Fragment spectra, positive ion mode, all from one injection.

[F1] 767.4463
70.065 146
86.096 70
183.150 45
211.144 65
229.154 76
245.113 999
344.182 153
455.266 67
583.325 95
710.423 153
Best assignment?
Low-mass fragments fit 86.096 C5H12N+, 70.065 C4H8N+. Formula: undetermined. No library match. Observed at 8.1 min.

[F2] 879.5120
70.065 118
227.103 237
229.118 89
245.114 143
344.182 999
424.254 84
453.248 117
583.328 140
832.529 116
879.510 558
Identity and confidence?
Low-mass fragments fit 70.065 C4H8N+. Formula: undetermined. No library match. Observed at 7.8 min.

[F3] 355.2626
81.070 39 C6H9+
93.069 80 C7H9+
105.070 102 C8H9+
119.085 123 C9H11+
145.101 96 C11H13+
159.116 123 C12H15+ (C12H20O2 lost)
213.163 82 C16H21+ (C8H14O2 lost)
239.179 60 C18H23+ (C6H12O2 lost)
247.169 54 C16H23O2+ (C8H12 lost)
355.262 999 precursor
What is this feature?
Ion C24H35O2+, likely [M+H-2H2O]+ of C24H38O4; structure open. Class: Steroids and steroid derivatives. Observed at 9.0 min.
Ranked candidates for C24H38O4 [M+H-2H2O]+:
- Apocholic acid, CC(CCC(=O)O)C1CCC2=C3CCC4CC(O)CCC4(C)C3CC(O)C21C, p=0.49
- CC(CCC(=O)O)C1CCC2C3C(O)CC4CCC=CC4(C)C3CC(O)C12C, p=0.08
- something else, p=0.43

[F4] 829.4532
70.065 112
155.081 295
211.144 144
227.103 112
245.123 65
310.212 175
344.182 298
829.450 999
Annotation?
Low-mass fragments fit 155.081 C7H11N2O2+, 70.065 C4H8N+. Formula: undetermined. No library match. Observed at 8.4 min.

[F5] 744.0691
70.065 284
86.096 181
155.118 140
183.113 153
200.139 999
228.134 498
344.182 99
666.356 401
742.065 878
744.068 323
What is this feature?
Low-mass fragments fit 155.118 C8H15N2O+, 86.096 C5H12N+, 70.065 C4H8N+. Formula: undetermined. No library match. Observed at 7.8 min.

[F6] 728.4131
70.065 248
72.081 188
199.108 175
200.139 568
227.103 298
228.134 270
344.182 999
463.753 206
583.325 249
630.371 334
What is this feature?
Low-mass fragments fit 72.081 C4H10N+, 70.065 C4H8N+. Formula: undetermined. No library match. Observed at 7.8 min.

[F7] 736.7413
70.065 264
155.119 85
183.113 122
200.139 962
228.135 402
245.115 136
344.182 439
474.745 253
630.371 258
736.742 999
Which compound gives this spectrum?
Low-mass fragments fit 70.065 C4H8N+. Formula: undetermined. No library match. Observed at 7.8 min.

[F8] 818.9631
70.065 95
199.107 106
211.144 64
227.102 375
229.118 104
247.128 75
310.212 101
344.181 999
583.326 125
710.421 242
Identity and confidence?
Low-mass fragments fit 70.065 C4H8N+. Formula: undetermined. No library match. Observed at 8.4 min.

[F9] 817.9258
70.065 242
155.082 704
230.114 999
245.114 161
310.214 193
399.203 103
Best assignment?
Low-mass fragments fit 155.082 C7H11N2O2+, 70.065 C4H8N+. Formula: undetermined. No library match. Observed at 7.6 min.

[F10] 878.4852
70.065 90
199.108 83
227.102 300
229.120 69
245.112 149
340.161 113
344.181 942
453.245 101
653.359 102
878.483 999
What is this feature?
Low-mass fragments fit 70.065 C4H8N+. Formula: undetermined. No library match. Observed at 7.8 min.

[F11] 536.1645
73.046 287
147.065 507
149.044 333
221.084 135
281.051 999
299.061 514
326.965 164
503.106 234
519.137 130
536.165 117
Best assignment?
Neutral losses: NH3 to 519.137. Low-mass fragments fit 149.044 C5H9O5+. Formula: undetermined. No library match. Observed at 20.7 min.

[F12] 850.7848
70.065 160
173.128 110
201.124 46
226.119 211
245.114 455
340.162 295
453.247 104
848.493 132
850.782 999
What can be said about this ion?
Low-mass fragments fit 173.128 C8H17N2O2+, 70.065 C4H8N+. Formula: undetermined. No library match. Observed at 7.6 min.

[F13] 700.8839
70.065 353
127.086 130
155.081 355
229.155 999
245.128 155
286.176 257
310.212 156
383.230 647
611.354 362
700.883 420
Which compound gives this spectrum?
Low-mass fragments fit 155.081 C7H11N2O2+, 127.086 C6H11N2O+, 70.065 C4H8N+. Formula: undetermined. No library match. Observed at 8.0 min.

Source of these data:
Mass spectrometer: impact II
Time: 24 h
Run type: medium control
Extract: C18 solid-phase extraction
Treatment: vehicle (DMSO)
Medium: LB
Project: Burkholderia trimethoprim SCFM2vsLB
Tags: Burkholderia cenocepacia, artificial CF sputum media, trimethoprim
Accession: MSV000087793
